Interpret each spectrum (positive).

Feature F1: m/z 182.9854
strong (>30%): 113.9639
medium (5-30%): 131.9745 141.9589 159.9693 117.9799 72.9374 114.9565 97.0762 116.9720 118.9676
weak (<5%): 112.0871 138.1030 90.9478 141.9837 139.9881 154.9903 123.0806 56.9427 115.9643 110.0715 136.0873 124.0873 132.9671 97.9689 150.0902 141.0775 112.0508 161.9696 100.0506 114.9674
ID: Reads as inorganic or metal-containing ion. Observed at 485 s.

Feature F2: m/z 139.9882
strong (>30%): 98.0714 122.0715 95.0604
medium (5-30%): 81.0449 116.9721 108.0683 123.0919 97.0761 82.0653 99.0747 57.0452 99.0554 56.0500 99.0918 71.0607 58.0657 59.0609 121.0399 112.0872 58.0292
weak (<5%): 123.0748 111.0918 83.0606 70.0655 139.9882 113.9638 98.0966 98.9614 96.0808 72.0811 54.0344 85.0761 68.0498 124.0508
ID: Formula: undetermined. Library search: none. Observed at 485 s.

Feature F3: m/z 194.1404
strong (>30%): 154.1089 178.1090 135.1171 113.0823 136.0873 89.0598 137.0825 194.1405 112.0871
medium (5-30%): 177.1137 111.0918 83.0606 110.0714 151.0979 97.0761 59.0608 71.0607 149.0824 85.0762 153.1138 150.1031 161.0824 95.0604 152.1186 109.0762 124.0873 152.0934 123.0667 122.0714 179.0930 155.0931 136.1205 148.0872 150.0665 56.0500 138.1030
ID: Best ion formula, uncertain: C9H16N5+. Observed at 489 s.
Peak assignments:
- m/z 56.0500 C3H6N+
- m/z 59.0608 C2H7N2+
- m/z 71.0607 C3H7N2+
- m/z 83.0606 C4H7N2+
- m/z 85.0762 C4H9N2+
- m/z 95.0604 C5H7N2+ loss of C4H9N3
- m/z 97.0761 C5H9N2+ loss of C4H7N3
- m/z 109.0762 C6H9N2+ loss of C3H7N3
- m/z 110.0714 C5H8N3+ loss of C4H8N2
- m/z 111.0918 C6H11N2+ loss of C3H5N3
- m/z 112.0871 C5H10N3+ loss of C4H6N2
- m/z 113.0823 C4H9N4+ loss of C5H7N
- m/z 122.0714 C6H8N3+ loss of C3H8N2
- m/z 123.0667 C5H7N4+ loss of C4H9N
- m/z 124.0873 C6H10N3+ loss of C3H6N2
- m/z 136.0873 C7H10N3+ loss of C2H6N2
- m/z 137.0825 C6H9N4+ loss of C3H7N
- m/z 138.1030 C7H12N3+ loss of C2H4N2
- m/z 148.0872 C8H10N3+ loss of CH6N2
- m/z 149.0824 C7H9N4+ loss of C2H7N
- m/z 150.1031 C8H12N3+ loss of CH4N2
- m/z 151.0979 C7H11N4+ loss of C2H5N
- m/z 152.0934 C6H10N5+ loss of C3H6
- m/z 152.1186 C8H14N3+ loss of CH2N2
- m/z 153.1138 C7H13N4+ loss of C2H3N
- m/z 154.1089 C6H12N5+ loss of C3H4
- m/z 178.1090 C8H12N5+ loss of CH4
- m/z 194.1405 C9H16N5+ (precursor)

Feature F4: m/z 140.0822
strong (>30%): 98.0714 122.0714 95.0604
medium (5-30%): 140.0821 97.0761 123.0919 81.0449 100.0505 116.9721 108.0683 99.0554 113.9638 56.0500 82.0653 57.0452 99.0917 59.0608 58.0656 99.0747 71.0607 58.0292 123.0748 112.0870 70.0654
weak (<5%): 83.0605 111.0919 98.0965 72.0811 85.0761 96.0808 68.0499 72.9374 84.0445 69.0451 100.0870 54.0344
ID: Ion C6H10N3O+, likely [M+H]+ of C6H9N3O; structure open. Observed at 491 s.
Peak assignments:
- m/z 56.0500 C3H6N+ loss of C3H4N2O
- m/z 57.0452 C2H5N2+ loss of C4H5NO
- m/z 58.0292 C2H4NO+ loss of C4H6N2
- m/z 58.0656 C3H8N+ loss of C3H2N2O
- m/z 59.0608 C2H7N2+ loss of C4H3NO
- m/z 70.0654 C4H8N+ loss of C2H2N2O
- m/z 71.0607 C3H7N2+ loss of C3H3NO
- m/z 81.0449 C4H5N2+ loss of C2H5NO
- m/z 82.0653 C5H8N+ loss of CH2N2O
- m/z 83.0605 C4H7N2+ loss of C2H3NO
- m/z 95.0604 C5H7N2+ loss of CH3NO
- m/z 97.0761 C5H9N2+ loss of HNCO
- m/z 98.0714 C4H8N3+ loss of C2H2O
- m/z 99.0554 C4H7N2O+ loss of C2H3N
- m/z 100.0505 C3H6N3O+ loss of C3H4
- m/z 112.0870 C5H10N3+ loss of CO
- m/z 122.0714 C6H8N3+ loss of H2O
- m/z 140.0821 C6H10N3O+ (precursor)

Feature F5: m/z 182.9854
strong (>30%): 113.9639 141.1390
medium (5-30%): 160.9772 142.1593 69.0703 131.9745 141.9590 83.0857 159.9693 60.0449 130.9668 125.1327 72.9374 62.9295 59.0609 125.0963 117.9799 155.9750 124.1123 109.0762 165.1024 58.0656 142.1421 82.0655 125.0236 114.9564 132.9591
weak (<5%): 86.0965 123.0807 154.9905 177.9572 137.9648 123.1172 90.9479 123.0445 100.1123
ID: Reads as iron adduct ion (FeC5H7N2O2+). Observed at 495 s.

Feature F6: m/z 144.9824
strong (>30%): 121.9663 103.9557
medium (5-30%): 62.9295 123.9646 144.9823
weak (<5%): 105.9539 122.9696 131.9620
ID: Reads as inorganic or metal-containing ion. Observed at 497 s.

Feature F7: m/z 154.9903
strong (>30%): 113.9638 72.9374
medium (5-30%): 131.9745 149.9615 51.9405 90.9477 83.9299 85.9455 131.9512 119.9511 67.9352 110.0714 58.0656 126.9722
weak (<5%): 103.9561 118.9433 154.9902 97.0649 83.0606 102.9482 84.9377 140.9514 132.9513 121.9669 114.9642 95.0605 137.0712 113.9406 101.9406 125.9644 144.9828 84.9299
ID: Reads as inorganic or metal-containing ion. Observed at 500 s.

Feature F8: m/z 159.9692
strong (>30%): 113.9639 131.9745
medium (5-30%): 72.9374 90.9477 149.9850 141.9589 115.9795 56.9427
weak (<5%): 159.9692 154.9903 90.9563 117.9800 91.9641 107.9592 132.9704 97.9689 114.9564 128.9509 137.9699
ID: Reads as inorganic or metal-containing ion. Observed at 508 s.

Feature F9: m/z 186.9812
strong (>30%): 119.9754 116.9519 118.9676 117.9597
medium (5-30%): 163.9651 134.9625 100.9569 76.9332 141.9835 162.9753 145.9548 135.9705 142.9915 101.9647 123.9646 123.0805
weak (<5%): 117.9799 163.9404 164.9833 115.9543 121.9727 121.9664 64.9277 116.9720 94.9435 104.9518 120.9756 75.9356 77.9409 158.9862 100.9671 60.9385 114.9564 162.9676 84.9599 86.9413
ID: Reads as inorganic or metal-containing ion. Observed at 509 s.

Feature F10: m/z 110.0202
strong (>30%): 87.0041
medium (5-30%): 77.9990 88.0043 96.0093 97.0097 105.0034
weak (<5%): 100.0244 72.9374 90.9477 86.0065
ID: Reads as magnesium adduct ion (MgC2H4N3O+). This scan alone may not settle the call. Observed at 510 s.

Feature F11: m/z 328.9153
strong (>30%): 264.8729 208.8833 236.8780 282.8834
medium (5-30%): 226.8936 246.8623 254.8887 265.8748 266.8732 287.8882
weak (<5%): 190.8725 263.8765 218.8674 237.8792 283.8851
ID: Reads as inorganic or metal-containing ion. Observed at 511 s.

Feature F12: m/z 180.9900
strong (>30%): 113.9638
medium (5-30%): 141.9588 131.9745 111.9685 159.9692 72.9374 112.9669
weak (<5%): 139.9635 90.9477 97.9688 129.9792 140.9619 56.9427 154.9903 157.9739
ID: Reads as inorganic or metal-containing ion. Observed at 511 s.

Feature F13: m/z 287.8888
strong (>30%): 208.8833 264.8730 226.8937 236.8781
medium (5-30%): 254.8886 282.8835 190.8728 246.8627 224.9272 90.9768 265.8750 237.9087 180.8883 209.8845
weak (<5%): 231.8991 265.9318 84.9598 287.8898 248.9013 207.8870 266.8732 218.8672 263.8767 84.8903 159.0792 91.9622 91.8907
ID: Reads as inorganic or metal-containing ion. Observed at 512 s.

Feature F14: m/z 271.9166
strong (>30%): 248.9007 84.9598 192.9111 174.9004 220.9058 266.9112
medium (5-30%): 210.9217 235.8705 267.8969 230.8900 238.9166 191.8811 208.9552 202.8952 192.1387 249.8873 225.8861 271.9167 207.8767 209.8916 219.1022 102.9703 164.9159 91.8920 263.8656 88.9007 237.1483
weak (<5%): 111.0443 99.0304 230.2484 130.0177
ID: Reads as inorganic or metal-containing ion. Observed at 512 s.

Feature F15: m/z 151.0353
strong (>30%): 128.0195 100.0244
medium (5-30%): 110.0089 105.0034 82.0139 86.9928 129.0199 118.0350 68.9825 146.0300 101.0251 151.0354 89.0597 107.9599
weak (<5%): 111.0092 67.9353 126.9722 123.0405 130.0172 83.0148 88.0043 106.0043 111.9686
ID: Reads as magnesium adduct ion (MgC5H7N2O2+). Observed at 512 s.

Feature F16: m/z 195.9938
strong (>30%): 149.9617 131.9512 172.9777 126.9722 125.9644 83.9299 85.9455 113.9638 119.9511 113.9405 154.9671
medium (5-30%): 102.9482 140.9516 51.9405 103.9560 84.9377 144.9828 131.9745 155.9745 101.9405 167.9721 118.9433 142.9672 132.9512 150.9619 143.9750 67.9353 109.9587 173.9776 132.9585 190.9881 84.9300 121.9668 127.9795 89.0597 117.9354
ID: Reads as inorganic or metal-containing ion. Observed at 512 s.

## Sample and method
Organism or sample type: Homo sapiens
MS platform: Q Exactive
Study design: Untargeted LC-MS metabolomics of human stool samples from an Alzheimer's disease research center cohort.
Sample metadata: material: stool
Project: U19 Stanford ADRC Samples
